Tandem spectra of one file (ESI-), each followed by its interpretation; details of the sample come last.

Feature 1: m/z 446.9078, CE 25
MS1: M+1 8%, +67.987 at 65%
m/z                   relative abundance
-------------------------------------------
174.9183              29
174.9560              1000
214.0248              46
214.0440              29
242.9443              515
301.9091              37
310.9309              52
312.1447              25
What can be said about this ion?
Reads as inorganic or metal-containing ion. Retention time: 14.7 min.

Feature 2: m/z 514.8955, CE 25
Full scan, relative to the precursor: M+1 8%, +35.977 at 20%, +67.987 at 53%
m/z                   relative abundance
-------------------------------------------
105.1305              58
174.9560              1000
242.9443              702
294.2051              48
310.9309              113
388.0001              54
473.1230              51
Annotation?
Reads as inorganic or metal-containing ion. Retention time: 14.7 min.

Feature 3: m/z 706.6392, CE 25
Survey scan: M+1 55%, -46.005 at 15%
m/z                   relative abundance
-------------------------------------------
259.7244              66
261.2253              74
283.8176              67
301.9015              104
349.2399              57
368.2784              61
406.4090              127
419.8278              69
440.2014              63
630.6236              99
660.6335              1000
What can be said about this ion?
Best ion formula, uncertain: C44H84NO5-. Retention time: 14.7 min.
Annotated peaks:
- 349.2399 C21H33O4-
- 660.6335 C43H82NO3- (CH2O2 lost)

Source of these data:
Organism: Homo sapiens
Acquired on: ABI Sciex 6600 TripleTOF
Sample: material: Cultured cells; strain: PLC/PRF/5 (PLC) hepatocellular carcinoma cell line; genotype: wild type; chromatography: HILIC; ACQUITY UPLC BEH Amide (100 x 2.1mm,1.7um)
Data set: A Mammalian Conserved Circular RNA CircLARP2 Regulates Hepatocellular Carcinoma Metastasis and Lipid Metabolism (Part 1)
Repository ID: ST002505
